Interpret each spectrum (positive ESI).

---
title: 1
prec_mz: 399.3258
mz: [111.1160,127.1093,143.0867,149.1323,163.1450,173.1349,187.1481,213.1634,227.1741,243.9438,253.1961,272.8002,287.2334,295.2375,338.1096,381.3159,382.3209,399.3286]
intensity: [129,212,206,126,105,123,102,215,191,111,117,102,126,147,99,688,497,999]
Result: The ion is C27H43O2+. Eluted at 4.6 min.

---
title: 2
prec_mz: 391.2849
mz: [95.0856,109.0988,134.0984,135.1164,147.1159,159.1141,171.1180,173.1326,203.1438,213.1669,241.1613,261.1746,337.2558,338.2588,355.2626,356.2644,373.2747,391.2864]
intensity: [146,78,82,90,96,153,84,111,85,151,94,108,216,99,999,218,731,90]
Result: [M+H]+ of C24H38O4; a weak lead is 3a,7k-chenodeoxy-cholic-acid, CC(CCC(=O)O)C1CCC2C3C(=O)CC4CC(O)CCC4(C)C3CCC12C or something close to it. Class: Steroids and steroid derivatives. (p = 0.63). Eluted at 4.9 min.
Fragment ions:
95.0856 C7H11+
135.1164 C10H15+
173.1326 C13H17+
203.1438 C14H19O+ (loss of C10H20O3)
355.2626 C24H35O2+ (loss of 2 H2O)
373.2747 C24H37O3+ (loss of H2O)
391.2864 precursor
Possible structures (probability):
3a,7k-chenodeoxy-cholic-acid, CC(CCC(=O)O)C1CCC2C3C(=O)CC4CC(O)CCC4(C)C3CCC12C as [M+H]+: 0.29
3beta-Hydroxy-11-oxo-5beta-cholan-24-oic Acid, CC(CCC(=O)O)C1CCC2C3CCC4CC(O)CCC4(C)C3C(=O)CC12C as [M+H]+: 0.09
CC(CCC(=O)O)C1CCC2C3CC(=O)C4CC(O)CCC4(C)C3CCC12C as [M+H]+: 0.08
6a,12a-Dihydroxylithocholic acid, CC(CCC(=O)O)C1CCC2C3CC(O)C4CC(O)CCC4(C)C3CC(O)C12C as [M+H-H2O]+: 0.05
CC(CCC(=O)O)C1CCC2C3CCC4CCCCC4(C)C3C(=O)C(O)C12C as [M+H]+: 0.03
none of these: 0.46

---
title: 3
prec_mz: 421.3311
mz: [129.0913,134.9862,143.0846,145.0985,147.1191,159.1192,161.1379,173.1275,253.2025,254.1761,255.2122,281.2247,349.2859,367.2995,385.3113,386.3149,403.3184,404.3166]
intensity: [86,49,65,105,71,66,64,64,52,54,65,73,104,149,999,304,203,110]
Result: The ion is C26H45O4+. This scan alone may not settle the call. (p = 0.98). Eluted at 4.4 min.
Fragment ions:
129.0913 C7H13O2+
143.0846 C11H11+
367.2995 C26H39O+ (loss of 3 H2O)
385.3113 C26H41O2+ (loss of 2 H2O)
403.3184 C26H43O3+ (loss of H2O)
Possible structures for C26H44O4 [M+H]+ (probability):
Obeticholic acid, CCC1C(O)C2C3CCC(C(C)CCC(=O)O)C3(C)CCC2C2(C)CCC(O)CC12: 0.30
COC(=O)CCC(C)C1CCC2C3C(CCC12C)C1(C)CCC(O)CC1CC3(C)O: 0.17
CCC1(O)CC2CC(O)CCC2(C)C2CCC3(C)C(C(C)CCC(=O)O)CCC3C21: 0.10
none of these: 0.43

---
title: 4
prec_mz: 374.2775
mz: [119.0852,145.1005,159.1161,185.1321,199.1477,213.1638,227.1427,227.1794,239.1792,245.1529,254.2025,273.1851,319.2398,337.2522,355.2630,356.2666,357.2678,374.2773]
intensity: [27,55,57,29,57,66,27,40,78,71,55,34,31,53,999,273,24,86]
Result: By mass alone: 159.1161 C12H15+, 145.1005 C11H13+. No formula scored well. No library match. Eluted at 4.6 min.

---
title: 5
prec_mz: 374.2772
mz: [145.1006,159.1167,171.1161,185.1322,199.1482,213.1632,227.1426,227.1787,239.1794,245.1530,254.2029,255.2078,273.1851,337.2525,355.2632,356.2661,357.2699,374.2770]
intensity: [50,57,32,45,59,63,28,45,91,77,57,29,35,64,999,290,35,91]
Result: By mass alone: 159.1167 C12H15+, 145.1006 C11H13+. No formula scored well. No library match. Eluted at 4.5 min.

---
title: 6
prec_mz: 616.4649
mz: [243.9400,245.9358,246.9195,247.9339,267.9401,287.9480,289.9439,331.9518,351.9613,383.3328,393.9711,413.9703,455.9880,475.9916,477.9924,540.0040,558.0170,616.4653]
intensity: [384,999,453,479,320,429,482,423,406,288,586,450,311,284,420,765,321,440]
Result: The ion is C30H66NO11+. This scan alone may not settle the call. Much of the strong signal is not assigned to this ion. Eluted at 4.8 min.

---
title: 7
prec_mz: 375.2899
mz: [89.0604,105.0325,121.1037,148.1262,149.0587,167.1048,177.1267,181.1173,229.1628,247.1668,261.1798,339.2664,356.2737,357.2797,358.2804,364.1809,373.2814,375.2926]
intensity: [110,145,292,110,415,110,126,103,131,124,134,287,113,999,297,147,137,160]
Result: The ion is C24H39O3+. Eluted at 4.9 min.

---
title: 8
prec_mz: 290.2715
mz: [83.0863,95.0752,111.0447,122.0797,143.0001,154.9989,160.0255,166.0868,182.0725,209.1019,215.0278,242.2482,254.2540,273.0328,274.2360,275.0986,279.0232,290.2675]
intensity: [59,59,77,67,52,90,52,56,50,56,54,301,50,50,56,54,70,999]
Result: By mass alone: 83.0863 C6H11+. No formula scored well. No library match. Eluted at 4.8 min.

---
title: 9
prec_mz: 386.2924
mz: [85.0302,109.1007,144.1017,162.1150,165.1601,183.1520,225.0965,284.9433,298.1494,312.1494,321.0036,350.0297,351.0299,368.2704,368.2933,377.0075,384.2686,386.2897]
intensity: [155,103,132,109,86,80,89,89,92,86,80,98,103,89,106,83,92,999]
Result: Ion formula probably C21H40NO5+. This scan alone may not settle the call. Eluted at 4.8 min.

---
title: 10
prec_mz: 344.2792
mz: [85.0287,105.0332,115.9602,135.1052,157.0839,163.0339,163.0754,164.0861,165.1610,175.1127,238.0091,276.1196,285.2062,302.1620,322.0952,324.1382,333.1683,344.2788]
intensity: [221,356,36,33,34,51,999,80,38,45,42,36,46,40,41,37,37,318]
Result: Ion formula probably C19H38NO4+. Class: Fatty Acyls. (p = 0.84). Eluted at 4.9 min.
Fragment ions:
85.0287 C4H5O2+
105.0332 C7H5O+
163.0754 C10H11O2+ (loss of C9H27NO2)
175.1127 C12H15O+ (loss of C7H23NO3)
285.2062 C16H29O4+ (loss of C3H9N)
344.2788 precursor

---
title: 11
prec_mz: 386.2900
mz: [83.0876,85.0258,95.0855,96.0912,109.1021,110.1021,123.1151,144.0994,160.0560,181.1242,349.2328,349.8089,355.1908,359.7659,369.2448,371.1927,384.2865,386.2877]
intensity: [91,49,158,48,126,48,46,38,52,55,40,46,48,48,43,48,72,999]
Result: Ion formula probably C21H40NO5+. Eluted at 4.8 min.

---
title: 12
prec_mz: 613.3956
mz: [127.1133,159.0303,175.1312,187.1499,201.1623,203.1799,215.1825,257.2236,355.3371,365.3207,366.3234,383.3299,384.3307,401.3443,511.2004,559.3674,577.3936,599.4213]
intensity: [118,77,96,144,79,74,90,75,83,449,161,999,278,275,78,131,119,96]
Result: The ion is C33H57O10+. This scan alone may not settle the call. Eluted at 4.8 min.

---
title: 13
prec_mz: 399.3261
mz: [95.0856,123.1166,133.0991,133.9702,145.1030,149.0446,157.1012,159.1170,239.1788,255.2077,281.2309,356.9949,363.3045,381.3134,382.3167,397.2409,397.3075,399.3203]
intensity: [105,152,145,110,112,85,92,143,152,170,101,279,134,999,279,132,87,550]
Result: Mass differences fit 2 H2O to 363.3045. Candidate ion formulas, none certain: C27H43O2+, score 0.80. Assuming C27H43O2+: peaks explained: 381.3134 C27H41O+, 363.3045 C27H39+, 239.1788 C18H23+, 159.1170 C12H15+, 157.1012 C12H13+, 123.1166 C9H15+, 95.0856 C7H11+. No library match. Eluted at 4.7 min.

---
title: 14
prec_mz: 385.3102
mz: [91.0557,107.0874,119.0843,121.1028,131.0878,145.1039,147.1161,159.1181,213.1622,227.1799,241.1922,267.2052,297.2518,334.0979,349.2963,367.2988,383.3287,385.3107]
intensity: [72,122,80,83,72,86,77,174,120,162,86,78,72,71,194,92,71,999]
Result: Ion formula probably C26H41O2+. Eluted at 4.4 min.

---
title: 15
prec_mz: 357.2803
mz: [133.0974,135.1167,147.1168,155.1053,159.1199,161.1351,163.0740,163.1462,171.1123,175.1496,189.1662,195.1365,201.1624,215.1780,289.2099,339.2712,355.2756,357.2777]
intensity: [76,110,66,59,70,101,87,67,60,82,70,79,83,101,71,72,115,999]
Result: Ion formula probably C24H37O2+. Eluted at 4.9 min.

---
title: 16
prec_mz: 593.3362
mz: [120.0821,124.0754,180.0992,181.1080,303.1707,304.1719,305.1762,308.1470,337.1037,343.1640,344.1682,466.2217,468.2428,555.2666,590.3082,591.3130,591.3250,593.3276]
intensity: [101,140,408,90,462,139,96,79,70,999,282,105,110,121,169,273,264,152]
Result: Ion formula probably C33H45N4O6+. Class: Tetrapyrroles and derivatives. (p = 0.56). Eluted at 4.7 min.
Fragment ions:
124.0754 C7H10NO+
303.1707 C17H23N2O3+
343.1640 C19H23N2O4+
466.2217 C27H32NO6+ (loss of C6H13N3)
468.2428 C30H32N2O3+•
Possible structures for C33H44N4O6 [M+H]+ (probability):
Urobilinogen, CCC1=C(C)C(Cc2[nH]c(Cc3[nH]c(CC4NC(=O)C(C)=C4CC)c(C)c3CCC(=O)O)c(CCC(=O)O)c2C)NC1=O: 0.46
none of these: 0.54

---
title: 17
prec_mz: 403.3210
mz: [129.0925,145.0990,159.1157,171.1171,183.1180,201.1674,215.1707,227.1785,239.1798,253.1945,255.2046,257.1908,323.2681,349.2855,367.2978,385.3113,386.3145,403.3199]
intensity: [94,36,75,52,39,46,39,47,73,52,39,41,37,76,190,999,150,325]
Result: Likely formula C26H42O3 ([M+H]+, ion C26H43O3+). This scan alone may not settle the call. (p = 0.76). Eluted at 4.4 min.
Fragment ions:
171.1171 C13H15+
227.1785 C17H23+ (loss of C9H20O3)
257.1908 C18H25O+ (loss of C8H18O2)
367.2978 C26H39O+ (loss of 2 H2O)
385.3113 C26H41O2+ (loss of H2O)
403.3199 precursor

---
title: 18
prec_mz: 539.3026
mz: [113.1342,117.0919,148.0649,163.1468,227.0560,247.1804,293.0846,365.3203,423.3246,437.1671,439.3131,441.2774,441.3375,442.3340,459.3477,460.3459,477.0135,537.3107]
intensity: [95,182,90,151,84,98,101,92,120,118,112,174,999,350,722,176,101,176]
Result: Ion formula probably C27H48NaO7S+. This scan alone may not settle the call. Eluted at 4.6 min.

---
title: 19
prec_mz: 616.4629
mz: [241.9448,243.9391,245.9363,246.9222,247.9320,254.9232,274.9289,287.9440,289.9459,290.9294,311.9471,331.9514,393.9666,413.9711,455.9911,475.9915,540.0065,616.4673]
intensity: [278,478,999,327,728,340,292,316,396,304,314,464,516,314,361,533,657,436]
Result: Ion formula probably C30H66NO11+. This scan alone may not settle the call. Much of the strong signal is not assigned to this ion. Eluted at 4.9 min.

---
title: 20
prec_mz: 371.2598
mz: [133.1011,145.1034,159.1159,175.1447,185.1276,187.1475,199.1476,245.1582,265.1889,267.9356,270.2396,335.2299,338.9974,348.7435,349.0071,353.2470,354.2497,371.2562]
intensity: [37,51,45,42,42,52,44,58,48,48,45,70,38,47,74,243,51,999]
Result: The ion is C24H35O3+. This scan alone may not settle the call. Eluted at 4.5 min.

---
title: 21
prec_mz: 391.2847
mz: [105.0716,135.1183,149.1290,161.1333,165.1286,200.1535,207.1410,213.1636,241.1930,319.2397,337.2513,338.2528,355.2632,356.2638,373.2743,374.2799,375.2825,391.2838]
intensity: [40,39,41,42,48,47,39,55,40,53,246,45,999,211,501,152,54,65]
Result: [M+H]+ of C24H38O4; a weak lead is 3a,7k-chenodeoxy-cholic-acid, CC(CCC(=O)O)C1CCC2C3C(=O)CC4CC(O)CCC4(C)C3CCC12C or something close to it. Class: Steroids and steroid derivatives. (p = 0.65). Eluted at 4.9 min.
Fragment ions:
161.1333 C12H17+
213.1636 C16H21+ (loss of C8H18O4)
337.2513 C24H33O+ (loss of 3 H2O)
355.2632 C24H35O2+ (loss of 2 H2O)
373.2743 C24H37O3+ (loss of H2O)
391.2838 precursor
Possible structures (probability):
3a,7k-chenodeoxy-cholic-acid, CC(CCC(=O)O)C1CCC2C3C(=O)CC4CC(O)CCC4(C)C3CCC12C as [M+H]+: 0.29
3beta-Hydroxy-11-oxo-5beta-cholan-24-oic Acid, CC(CCC(=O)O)C1CCC2C3CCC4CC(O)CCC4(C)C3C(=O)CC12C as [M+H]+: 0.09
CC(CCC(=O)O)C1CCC2C3CC(=O)C4CC(O)CCC4(C)C3CCC12C as [M+H]+: 0.08
6a,12a-Dihydroxylithocholic acid, CC(CCC(=O)O)C1CCC2C3CC(O)C4CC(O)CCC4(C)C3CC(O)C12C as [M+H-H2O]+: 0.05
CC(CCC(=O)O)C1CCC2C3CCC4CCCCC4(C)C3C(=O)C(O)C12C as [M+H]+: 0.03
none of these: 0.46

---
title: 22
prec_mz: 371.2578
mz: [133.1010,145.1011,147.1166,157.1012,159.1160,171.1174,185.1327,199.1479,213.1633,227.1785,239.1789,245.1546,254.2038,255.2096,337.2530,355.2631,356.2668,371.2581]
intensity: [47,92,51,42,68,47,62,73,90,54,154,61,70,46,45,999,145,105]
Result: The ion is C24H35O3+. Eluted at 4.5 min.

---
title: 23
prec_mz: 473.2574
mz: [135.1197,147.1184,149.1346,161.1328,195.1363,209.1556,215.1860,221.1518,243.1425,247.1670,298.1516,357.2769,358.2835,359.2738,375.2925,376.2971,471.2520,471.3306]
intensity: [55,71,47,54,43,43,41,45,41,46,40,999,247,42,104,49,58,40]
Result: The ion is C24H41O7S+. This scan alone may not settle the call. Much of the strong signal is not assigned to this ion. Eluted at 4.4 min.

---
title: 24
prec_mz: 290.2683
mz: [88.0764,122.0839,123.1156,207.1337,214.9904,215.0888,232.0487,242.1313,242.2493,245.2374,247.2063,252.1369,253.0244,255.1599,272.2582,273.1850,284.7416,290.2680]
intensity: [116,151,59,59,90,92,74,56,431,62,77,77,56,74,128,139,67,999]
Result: Ion formula probably C16H36NO3+. Eluted at 4.7 min.

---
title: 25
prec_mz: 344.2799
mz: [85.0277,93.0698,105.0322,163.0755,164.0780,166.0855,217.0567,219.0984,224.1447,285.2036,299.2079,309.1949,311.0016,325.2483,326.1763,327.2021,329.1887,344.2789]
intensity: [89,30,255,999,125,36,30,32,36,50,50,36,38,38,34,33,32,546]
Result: The ion is C19H38NO4+. Class: Fatty Acyls. This scan alone may not settle the call. (p = 0.97). Eluted at 5.0 min.
Fragment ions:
85.0277 C4H5O2+
163.0755 C10H11O2+ (loss of C9H27NO2)
344.2789 precursor

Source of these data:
Organism: Homo sapiens
MS platform: impact
Study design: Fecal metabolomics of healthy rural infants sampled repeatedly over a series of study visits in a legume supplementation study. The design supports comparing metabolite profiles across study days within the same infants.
Extract: ethanol-water (9:1)
Material: feces
Clinical group: healthy
Method: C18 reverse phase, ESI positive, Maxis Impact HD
Time: day 18
Dataset: Malawi Legume Study
